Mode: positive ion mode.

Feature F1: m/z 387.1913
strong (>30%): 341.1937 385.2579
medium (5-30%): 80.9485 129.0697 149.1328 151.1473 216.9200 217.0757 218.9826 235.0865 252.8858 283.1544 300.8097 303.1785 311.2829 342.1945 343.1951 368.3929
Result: Tentative composition C21H27N2O5+. This scan alone may not settle the call. Retention 609 s.

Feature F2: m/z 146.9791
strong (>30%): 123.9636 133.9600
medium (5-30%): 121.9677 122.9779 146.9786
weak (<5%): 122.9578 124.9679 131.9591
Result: Reads as inorganic or metal-containing ion. Retention 614 s.

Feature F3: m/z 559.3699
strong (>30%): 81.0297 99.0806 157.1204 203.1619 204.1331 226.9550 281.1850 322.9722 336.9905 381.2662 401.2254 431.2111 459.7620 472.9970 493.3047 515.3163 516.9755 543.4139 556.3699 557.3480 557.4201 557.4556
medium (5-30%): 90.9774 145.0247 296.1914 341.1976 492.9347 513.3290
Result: Neutral losses: C2H6O to 513.3290. Fragments with one fitting formula: 99.0806 C6H11O+. Retention 609 s.

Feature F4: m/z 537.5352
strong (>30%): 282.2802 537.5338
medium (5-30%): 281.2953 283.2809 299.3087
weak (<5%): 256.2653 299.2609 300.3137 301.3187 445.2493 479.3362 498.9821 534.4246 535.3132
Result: [M+H]+ of C34H68N2O2; a weak lead is N-[2-(hexadecanoylamino)ethyl]hexadecanamide, CCCCCCCCCCCCCCCC(=O)NCCNC(=O)CCCCCCCCCCCCCCC or something close to it. Likely class: Fatty Acyls. This scan alone may not settle the call. Retention 625 s.
Possible structures for C34H68N2O2 [M+H]+ (probability): N-[2-(hexadecanoylamino)ethyl]hexadecanamide, CCCCCCCCCCCCCCCC(=O)NCCNC(=O)CCCCCCCCCCCCCCC (0.63); none of these (0.37)

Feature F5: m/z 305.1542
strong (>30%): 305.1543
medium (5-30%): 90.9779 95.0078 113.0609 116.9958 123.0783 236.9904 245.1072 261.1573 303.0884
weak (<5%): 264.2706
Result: Tentative composition C16H22ClN4+. This scan alone may not settle the call. Retention 630 s.

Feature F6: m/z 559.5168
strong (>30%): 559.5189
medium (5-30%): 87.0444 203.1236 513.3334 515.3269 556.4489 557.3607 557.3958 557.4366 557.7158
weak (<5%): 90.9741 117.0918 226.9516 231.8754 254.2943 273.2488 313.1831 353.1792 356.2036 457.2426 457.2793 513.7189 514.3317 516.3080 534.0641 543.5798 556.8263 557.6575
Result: Tentative composition C34H68N2NaO2+. This ion alone may not settle the call. Retention 623 s.

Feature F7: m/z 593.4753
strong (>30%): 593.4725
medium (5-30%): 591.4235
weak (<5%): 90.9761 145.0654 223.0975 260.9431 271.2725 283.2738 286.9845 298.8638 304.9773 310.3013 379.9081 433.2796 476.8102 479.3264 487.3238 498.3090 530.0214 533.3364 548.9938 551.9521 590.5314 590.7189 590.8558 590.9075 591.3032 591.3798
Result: Tentative composition C36H65O6+. This scan alone may not settle the call. Retention 616 s.

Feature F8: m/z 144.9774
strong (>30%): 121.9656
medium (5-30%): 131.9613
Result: Reads as inorganic or metal-containing ion. Retention 619 s.

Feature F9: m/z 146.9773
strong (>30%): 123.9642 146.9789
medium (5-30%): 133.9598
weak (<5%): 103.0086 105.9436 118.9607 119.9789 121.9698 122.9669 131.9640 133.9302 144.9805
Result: Reads as inorganic or metal-containing ion. Retention 621 s.

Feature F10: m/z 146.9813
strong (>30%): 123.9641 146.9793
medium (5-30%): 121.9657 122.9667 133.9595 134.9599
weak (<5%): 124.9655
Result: Reads as inorganic or metal-containing ion. Retention 626 s.

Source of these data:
Species: Homo sapiens
Acquired on: maXis impact HD
Sample: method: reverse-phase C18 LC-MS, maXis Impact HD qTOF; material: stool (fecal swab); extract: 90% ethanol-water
Dataset: American Gut Phase 1 - Metabolomics
Repository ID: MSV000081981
